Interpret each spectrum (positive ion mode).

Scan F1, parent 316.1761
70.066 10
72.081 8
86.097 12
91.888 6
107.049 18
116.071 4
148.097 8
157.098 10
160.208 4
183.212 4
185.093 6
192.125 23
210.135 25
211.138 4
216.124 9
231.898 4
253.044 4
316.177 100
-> Fragments with one fitting formula: 157.098 C7H13N2O2+, 148.097 C6H14NO3+, 116.071 C5H10NO2+, 107.049 C7H7O+, 86.097 C5H12N+, 72.081 C4H10N+, 70.066 C4H8N+. No confident formula. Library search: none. RT 1.5 min.

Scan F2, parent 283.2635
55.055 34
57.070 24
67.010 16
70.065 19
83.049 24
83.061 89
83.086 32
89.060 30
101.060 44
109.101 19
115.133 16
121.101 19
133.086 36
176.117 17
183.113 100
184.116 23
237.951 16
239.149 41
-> Fragments with one fitting formula: 109.101 C8H13+, 101.060 C5H9O2+, 89.060 C4H9O2+, 83.086 C6H11+, 83.061 C4H7N2+, 83.049 C5H7O+, 70.065 C4H8N+, 57.070 C4H9+, 55.055 C4H7+. No confident formula. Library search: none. RT 1.0 min.

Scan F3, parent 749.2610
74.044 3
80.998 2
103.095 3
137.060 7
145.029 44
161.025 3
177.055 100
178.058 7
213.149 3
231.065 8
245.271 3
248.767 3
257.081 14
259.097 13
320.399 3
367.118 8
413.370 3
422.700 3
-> Tentative composition C43H41O12+. Estimated probability 0.53. RT 4.4 min.
Peak assignments: 367.118 = C21H19O6+ | 259.097 = C15H15O4+ | 257.081 = C15H13O4+ | 231.065 = C13H11O4+ | 177.055 = C10H9O3+ | 145.029 = C9H5O2+ | 137.060 = C8H9O2+

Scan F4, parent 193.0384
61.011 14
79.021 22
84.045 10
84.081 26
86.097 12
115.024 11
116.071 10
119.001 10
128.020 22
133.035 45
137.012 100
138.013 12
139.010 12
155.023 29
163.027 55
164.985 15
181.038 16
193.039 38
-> Mass differences fit CH2O to 163.027. Fragments with one fitting formula: 116.071 C5H10NO2+, 84.081 C5H10N+, 84.045 C4H6NO+. No confident formula. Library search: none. RT 0.3 min.

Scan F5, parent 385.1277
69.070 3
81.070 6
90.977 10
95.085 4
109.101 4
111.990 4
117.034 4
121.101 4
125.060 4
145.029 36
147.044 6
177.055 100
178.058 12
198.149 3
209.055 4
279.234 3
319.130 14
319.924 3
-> Ion C21H21O7+, likely [M+H]+ of C21H20O7; structure open. Estimated probability 0.84. RT 4.2 min.
Peak assignments: 177.055 = C10H9O3+ | 147.044 = C9H7O2+ | 145.029 = C9H5O2+ | 109.101 = C8H13+ | 81.070 = C6H9+
Possible structures for C21H20O7 [M+H]+ (probability): Calebin A, COc1cc(C=CC(=O)COC(=O)C=Cc2ccc(O)c(OC)c2)ccc1O, p=29% | none of these, p=71%

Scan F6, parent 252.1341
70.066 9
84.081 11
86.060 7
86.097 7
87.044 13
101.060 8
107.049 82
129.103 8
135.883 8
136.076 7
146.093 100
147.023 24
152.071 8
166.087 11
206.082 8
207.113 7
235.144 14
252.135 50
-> Ion C12H18N3O3+, likely [M+H]+ of C12H17N3O3; structure open. Estimated probability 0.81. RT 0.7 min.
Peak assignments: 252.135 = precursor | 207.113 = C11H15N2O2+ | 206.082 = C11H12NO3+ | 166.087 = C9H12NO2+ | 152.071 = C8H10NO2+ | 146.093 = C5H12N3O2+ | 136.076 = C8H10NO+ | 129.103 = C6H13N2O+ | 107.049 = C7H7O+ | 101.060 = C5H9O2+ | 87.044 = C4H7O2+ | 86.097 = C5H12N+ | 86.060 = C4H8NO+ | 84.081 = C5H10N+ | 70.066 = C4H8N+

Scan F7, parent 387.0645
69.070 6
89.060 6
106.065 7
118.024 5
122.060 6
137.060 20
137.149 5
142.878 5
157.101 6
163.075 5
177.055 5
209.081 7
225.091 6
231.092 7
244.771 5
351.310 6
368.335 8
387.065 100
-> Fragments with one fitting formula: 157.101 C12H13+, 137.060 C8H9O2+, 122.060 C7H8NO+, 106.065 C7H8N+, 89.060 C4H9O2+, 69.070 C5H9+. No confident formula. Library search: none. RT 4.1 min.

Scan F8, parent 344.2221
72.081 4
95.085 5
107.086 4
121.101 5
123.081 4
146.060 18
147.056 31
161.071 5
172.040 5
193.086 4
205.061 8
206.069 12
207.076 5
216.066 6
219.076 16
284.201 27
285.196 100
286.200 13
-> Tentative composition C21H30NO3+. This ion alone may not settle the call. Much of the strong signal is not assigned to this ion. RT 4.4 min.

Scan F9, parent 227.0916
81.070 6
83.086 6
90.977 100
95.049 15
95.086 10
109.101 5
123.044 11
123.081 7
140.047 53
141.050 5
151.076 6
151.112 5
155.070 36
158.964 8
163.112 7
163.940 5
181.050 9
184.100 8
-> Ion C11H15O5+, likely [M+H]+ of C11H14O5; structure open. Likely class: Benzene and substituted derivatives. Estimated probability 0.99. RT 3.6 min.
Peak assignments: 181.050 = C9H9O4+ | 155.070 = C8H11O3+ | 151.076 = C9H11O2+ | 140.047 = C7H8O3+• | 123.081 = C8H11O+ | 123.044 = C7H7O2+ | 109.101 = C8H13+ | 95.086 = C7H11+ | 95.049 = C6H7O+ | 83.086 = C6H11+ | 81.070 = C6H9+
Possible structures for C11H14O5 [M+H]+ (probability): ethyl 4-hydroxy-3,5-dimethoxybenzoate, CCOC(=O)c1cc(OC)c(O)c(OC)c1, p=48% | none of these, p=52%

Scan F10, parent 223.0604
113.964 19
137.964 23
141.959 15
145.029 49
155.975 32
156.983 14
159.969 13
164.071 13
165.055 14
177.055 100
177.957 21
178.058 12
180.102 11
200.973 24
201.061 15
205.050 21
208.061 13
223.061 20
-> Composition C11H11O5+; not identified further. RT 2.0 min.

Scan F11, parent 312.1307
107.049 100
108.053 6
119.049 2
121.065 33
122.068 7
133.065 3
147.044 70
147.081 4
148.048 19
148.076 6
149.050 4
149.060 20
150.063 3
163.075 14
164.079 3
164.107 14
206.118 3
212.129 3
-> Ion C19H19O4+, likely [M+H]+ of C19H18O4; structure open. The selected precursor is its M+1 isotope peak. Estimated probability 0.77. RT 3.8 min.

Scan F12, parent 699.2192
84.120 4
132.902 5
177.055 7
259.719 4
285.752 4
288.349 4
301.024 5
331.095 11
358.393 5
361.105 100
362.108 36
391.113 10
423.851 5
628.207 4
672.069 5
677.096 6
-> Likely Demethoxycurcumin, COc1cc(C=CC(=O)CC(=O)C=Cc2ccc(O)cc2)ccc1O (C20H18O5, [2M+Na]+). Likely class: Diarylheptanoids. This ion alone may not settle the call. Estimated probability 0.88. RT 3.9 min.
Peak assignments: 361.105 = C20H18NaO5+ | 331.095 = C19H16NaO4+ | 177.055 = C10H9O3+ feruloyl acylium

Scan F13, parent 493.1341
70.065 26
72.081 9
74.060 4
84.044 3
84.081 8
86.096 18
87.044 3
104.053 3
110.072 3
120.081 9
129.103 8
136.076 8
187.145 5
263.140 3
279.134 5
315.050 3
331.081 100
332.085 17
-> Mass differences fit C6H10O5 to 331.081. Fragments with one fitting formula: 136.076 C8H10NO+, 129.103 C6H13N2O+, 120.081 C8H10N+, 86.096 C5H12N+, 84.081 C5H10N+, 72.081 C4H10N+, 70.065 C4H8N+. No confident formula. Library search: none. RT 2.5 min.

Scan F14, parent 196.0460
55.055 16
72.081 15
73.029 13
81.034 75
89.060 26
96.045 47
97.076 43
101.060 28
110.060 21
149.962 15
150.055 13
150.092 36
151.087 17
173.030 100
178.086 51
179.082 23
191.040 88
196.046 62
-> No confident formula. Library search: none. RT 0.5 min.

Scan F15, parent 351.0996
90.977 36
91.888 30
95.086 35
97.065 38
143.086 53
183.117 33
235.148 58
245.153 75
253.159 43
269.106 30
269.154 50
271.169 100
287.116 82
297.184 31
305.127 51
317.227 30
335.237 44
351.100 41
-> Fragments with one fitting formula: 143.086 C11H11+, 97.065 C6H9O+, 95.086 C7H11+. No confident formula. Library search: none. RT 4.0 min.

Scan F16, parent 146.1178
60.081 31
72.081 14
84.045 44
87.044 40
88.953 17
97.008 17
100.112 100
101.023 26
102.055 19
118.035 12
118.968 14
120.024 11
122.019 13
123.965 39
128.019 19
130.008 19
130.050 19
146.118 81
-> Composition C7H16NO2+; not identified further. A better scan would help confirm this. Estimated probability 0.97. RT 1.7 min.
Peak assignments: 146.118 = precursor | 102.055 = C4H8NO2+ | 100.112 = C6H14N+ | 87.044 = C4H7O2+ | 84.045 = C4H6NO+ | 72.081 = C4H10N+ | 60.081 = C3H10N+

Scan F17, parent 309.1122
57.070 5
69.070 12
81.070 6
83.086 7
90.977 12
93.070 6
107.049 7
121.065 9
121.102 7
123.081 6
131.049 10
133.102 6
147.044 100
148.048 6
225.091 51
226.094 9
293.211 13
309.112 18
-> Likely Bisdemethoxycurcumin, O=C(C=Cc1ccc(O)cc1)CC(=O)C=Cc1ccc(O)cc1 (C19H16O4, [M+H]+). Estimated probability 0.84. RT 5.1 min.
Peak assignments: 309.112 = precursor | 225.091 = C15H13O2+ | 147.044 = C9H7O2+ coumaroyl acylium | 131.049 = C9H7O+ | 123.081 = C8H11O+ | 121.065 = C8H9O+ from *C=Cc1ccc(O)cc1 | 107.049 = C7H7O+ | 93.070 = C7H9+ | 81.070 = C6H9+ | 69.070 = C5H9+ | 57.070 = C4H9+
Possible structures for C19H16O4 [M+H]+ (probability): Bisdemethoxycurcumin, O=C(C=Cc1ccc(O)cc1)CC(=O)C=Cc1ccc(O)cc1, p=84% | none of these, p=16%

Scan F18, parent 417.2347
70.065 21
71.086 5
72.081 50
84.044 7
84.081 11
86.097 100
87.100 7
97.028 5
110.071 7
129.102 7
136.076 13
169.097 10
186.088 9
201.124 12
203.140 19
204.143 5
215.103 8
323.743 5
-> Tentative composition C18H33N4O7+. Estimated probability 0.66. RT 2.1 min.
Peak assignments: 215.103 = C9H15N2O4+ | 203.140 = C9H19N2O3+ | 201.124 = C9H17N2O3+ | 186.088 = C7H12N3O3+ | 169.097 = C8H13N2O2+ | 136.076 = C8H10NO+ | 129.102 = C6H13N2O+ | 110.071 = C5H8N3+ | 97.028 = C5H5O2+ | 86.097 = C5H12N+ | 84.081 = C5H10N+ | 84.044 = C4H6NO+ | 72.081 = C4H10N+ | 71.086 = C5H11+ | 70.065 = C4H8N+

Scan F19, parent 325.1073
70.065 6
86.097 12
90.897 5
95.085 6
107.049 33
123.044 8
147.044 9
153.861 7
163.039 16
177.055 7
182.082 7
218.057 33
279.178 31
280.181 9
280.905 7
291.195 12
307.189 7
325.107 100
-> Fragments with one fitting formula: 123.044 C7H7O2+, 107.049 C7H7O+, 95.085 C7H11+, 86.097 C5H12N+, 70.065 C4H8N+. No confident formula. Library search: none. RT 3.6 min.

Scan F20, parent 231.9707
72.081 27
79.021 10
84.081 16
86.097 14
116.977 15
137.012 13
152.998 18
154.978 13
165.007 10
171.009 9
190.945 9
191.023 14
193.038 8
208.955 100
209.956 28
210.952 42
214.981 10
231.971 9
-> No confident formula. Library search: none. RT 0.2 min.

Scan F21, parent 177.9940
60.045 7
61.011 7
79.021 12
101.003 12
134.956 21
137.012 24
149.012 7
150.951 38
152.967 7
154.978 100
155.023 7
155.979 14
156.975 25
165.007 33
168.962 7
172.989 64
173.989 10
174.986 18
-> No confident formula. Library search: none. RT 0.3 min.

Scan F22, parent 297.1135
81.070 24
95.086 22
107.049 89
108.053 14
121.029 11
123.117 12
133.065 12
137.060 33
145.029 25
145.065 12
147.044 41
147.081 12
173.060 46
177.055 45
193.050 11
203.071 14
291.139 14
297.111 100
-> Fragments with one fitting formula: 137.060 C8H9O2+, 107.049 C7H7O+, 95.086 C7H11+, 81.070 C6H9+. No confident formula. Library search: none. RT 3.9 min.

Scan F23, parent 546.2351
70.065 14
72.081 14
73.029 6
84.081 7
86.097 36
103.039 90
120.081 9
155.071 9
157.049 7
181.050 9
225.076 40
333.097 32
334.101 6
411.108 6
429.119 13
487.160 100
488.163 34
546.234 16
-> Fragments with one fitting formula: 157.049 C7H9O4+, 155.071 C8H11O3+, 120.081 C8H10N+, 103.039 C4H7O3+, 86.097 C5H12N+, 84.081 C5H10N+, 73.029 C3H5O2+, 72.081 C4H10N+, 70.065 C4H8N+. Tentative formulas, best first: C28H36NO10+, score 0.18. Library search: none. RT 2.8 min.

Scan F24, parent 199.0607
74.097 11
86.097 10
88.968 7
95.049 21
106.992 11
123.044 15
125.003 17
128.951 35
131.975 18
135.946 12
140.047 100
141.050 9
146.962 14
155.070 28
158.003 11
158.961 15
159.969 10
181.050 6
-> Mass differences fit CO2 to 155.070. Fragments with one fitting formula: 155.070 C8H11O3+, 123.044 C7H7O2+, 95.049 C6H7O+. No confident formula. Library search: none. RT 2.3 min.

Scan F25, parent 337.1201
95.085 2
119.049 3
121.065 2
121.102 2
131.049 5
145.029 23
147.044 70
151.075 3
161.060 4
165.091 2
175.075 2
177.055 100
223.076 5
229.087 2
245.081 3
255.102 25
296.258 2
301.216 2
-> Tentative formulas, best first: C18H22ClO4+, score 0.23. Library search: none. RT 4.4 min.
